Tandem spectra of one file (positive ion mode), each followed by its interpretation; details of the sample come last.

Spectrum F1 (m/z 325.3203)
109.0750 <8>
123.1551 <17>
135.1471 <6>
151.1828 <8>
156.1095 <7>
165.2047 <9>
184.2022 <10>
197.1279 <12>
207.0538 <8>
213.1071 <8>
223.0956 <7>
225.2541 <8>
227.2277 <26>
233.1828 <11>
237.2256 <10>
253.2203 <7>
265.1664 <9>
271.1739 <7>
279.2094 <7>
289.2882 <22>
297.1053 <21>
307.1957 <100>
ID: Ion formula C20H41N2O+; adduct and structure open. A better scan would help confirm this. Eluted at 25.5 min.

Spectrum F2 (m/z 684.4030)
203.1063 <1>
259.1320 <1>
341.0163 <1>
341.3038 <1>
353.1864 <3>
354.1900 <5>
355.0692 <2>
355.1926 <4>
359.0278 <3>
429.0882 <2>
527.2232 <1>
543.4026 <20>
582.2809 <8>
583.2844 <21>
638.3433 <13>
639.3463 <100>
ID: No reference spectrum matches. Candidate ion formulas, none certain: C34H58N3O11+ 0.10. Neutral losses: C2H7N to 639.3463. Eluted at 26.2 min.

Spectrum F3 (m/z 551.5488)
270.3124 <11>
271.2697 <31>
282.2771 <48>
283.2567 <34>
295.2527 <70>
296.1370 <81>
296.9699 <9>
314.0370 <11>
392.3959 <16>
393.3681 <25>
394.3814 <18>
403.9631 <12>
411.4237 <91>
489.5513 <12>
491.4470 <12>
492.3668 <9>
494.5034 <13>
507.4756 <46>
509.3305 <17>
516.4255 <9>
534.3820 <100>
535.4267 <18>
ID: Tentative composition C35H71N2O2+. A better scan would help confirm this. Eluted at 25.7 min.

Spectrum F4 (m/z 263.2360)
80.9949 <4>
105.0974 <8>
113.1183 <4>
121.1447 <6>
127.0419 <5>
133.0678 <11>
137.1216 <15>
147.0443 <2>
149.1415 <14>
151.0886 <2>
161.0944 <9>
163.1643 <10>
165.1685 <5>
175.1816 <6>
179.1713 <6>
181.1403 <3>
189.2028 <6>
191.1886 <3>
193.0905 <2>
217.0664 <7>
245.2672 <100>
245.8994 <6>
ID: Ion formula C18H31O+; adduct and structure open. A better scan would help confirm this. Some main peaks are unassigned, so the spectrum may be mixed. Eluted at 25.5 min.

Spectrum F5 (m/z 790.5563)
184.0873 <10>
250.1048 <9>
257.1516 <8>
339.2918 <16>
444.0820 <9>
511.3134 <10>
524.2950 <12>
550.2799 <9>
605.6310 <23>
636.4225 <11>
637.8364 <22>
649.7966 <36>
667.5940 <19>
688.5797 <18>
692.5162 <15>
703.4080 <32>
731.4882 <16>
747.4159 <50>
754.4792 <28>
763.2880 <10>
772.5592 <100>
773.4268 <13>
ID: Tentative composition C42H81NO10P+. A better scan would help confirm this. Eluted at 25.6 min.

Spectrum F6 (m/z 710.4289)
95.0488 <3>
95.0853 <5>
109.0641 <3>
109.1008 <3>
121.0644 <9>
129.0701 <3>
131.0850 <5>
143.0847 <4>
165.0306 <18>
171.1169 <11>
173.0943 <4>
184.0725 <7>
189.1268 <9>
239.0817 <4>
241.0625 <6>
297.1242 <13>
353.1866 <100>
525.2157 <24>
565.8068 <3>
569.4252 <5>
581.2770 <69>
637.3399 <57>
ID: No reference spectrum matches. No confident formula. Fragments with one fitting formula: 171.1169 C13H15+, 121.0644 C8H9O+. Eluted at 26.1 min.

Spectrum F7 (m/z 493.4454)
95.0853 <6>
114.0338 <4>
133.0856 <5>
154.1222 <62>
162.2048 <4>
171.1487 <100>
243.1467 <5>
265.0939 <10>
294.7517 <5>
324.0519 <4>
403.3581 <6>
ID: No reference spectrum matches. Candidate ion formulas, none certain: C29H57N4O2+ 0.10. Fragments with one fitting formula: 171.1487 C9H19N2O+, 154.1222 C9H16NO+, 95.0853 C7H11+. Eluted at 25.3 min.

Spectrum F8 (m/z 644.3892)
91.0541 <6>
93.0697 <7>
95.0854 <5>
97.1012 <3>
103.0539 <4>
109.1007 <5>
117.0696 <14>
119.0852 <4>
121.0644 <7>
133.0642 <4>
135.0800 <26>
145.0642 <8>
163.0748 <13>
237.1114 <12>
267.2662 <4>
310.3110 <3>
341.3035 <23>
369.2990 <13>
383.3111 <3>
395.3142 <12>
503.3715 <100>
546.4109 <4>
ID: Tentative composition C33H59NO9P+. Class: Glycerophospholipids. Estimated probability 0.88. Eluted at 25.5 min.
Peaks: 91.0541 C7H7+; 93.0697 C7H9+; 95.0854 C7H11+; 109.1007 C8H13+; 117.0696 C9H9+; 121.0644 C8H9O+; 135.0800 C9H11O+; 145.0642 C10H9O+; 163.0748 C10H11O2+; 237.1114 C13H17O4+; 341.3035 C21H41O3+; 369.2990 C22H41O4+; 395.3142 C24H43O4+; 503.3715 C31H51O5+

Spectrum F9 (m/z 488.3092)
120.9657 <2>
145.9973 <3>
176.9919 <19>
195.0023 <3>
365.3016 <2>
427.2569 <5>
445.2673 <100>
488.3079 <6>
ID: Likely the lipid LPE O-18:1 (C23H48NO6P, [M+Na]+). Estimated probability 0.72. Eluted at 26.0 min.
Peaks: 176.9919 C3H7NaO5P+; 427.2569 C21H41NaO5P+ (loss of C2H7NO); 445.2673 C21H43NaO6P+ (loss of C2H5N); 488.3079 C23H48NNaO6P+ (precursor)

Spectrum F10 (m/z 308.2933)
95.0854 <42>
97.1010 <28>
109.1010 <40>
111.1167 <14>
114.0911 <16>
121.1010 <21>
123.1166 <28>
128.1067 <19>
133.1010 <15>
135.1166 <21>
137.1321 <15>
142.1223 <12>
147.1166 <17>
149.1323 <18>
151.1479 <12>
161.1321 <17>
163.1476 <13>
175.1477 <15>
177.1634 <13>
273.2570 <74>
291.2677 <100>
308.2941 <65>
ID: Likely the lipid FA 20:2 amide (C20H37NO, [M+H]+). Estimated probability 0.88. Eluted at 25.4 min.
Peaks: 95.0854 C7H11+; 97.1010 C7H13+; 109.1010 C8H13+; 111.1167 C8H15+; 114.0911 C6H12NO+; 121.1010 C9H13+; 123.1166 C9H15+; 128.1067 C7H14NO+; 133.1010 C10H13+; 135.1166 C10H15+; 137.1321 C10H17+; 142.1223 C8H16NO+; 147.1166 C11H15+; 149.1323 C11H17+; 151.1479 C11H19+; 161.1321 C12H17+; 163.1476 C12H19+; 177.1634 C13H21+; 273.2570 C20H33+ (loss of H2O + NH3); 291.2677 C20H35O+ (loss of NH3); 308.2941 C20H38NO+ (precursor)

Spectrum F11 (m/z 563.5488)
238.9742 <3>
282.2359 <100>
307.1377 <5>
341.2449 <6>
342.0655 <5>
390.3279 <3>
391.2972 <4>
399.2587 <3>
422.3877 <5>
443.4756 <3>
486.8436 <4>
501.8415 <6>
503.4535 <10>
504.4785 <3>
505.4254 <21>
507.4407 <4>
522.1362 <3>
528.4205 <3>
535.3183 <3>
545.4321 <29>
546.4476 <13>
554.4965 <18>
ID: Tentative composition C36H71N2O2+. This ion alone may not settle the call. Eluted at 26.1 min.

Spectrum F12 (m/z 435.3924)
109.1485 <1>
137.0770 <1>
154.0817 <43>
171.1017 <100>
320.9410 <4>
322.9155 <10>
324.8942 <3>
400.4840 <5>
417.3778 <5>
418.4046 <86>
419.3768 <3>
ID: Tentative composition C27H51N2O2+. A better scan would help confirm this. Some main peaks are unassigned, so the spectrum may be mixed. Eluted at 25.5 min.

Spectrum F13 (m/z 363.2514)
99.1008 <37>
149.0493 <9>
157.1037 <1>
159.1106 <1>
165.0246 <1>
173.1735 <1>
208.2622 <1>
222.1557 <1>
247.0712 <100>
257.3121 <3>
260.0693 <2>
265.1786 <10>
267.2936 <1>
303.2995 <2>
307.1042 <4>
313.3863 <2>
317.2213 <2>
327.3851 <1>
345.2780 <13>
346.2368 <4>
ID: Tentative composition C22H35O4+. A better scan would help confirm this. Some main peaks are unassigned, so the spectrum may be mixed. Eluted at 26.2 min.

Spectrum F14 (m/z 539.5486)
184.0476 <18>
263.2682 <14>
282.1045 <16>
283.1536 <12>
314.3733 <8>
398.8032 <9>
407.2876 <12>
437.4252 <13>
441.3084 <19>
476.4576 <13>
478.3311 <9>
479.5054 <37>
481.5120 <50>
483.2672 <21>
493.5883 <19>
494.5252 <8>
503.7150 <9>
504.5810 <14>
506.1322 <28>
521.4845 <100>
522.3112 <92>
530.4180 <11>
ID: Tentative composition C34H71N2O2+. A better scan would help confirm this. Eluted at 25.7 min.

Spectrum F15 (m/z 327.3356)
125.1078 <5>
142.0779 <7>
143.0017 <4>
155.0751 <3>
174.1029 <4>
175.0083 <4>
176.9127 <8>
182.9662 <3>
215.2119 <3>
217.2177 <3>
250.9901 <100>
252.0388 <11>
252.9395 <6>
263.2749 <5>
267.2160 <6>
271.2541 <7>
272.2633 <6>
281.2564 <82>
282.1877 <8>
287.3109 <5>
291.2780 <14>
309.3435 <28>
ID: Ion formula C20H43N2O+; adduct and structure open. A better scan would help confirm this. Some main peaks are unassigned, so the spectrum may be mixed. Eluted at 25.6 min.

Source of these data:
Sample origin: Mus musculus
Mass spectrometer: LTQ Orbitrap Velos
Strain: C57BL/6J
Time: 6 days
Extract: MPLEx chloroform/methanol, lipid phase
Material: brain cortex
Method: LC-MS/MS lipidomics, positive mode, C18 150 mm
Treatment: mock (PBS)
Project: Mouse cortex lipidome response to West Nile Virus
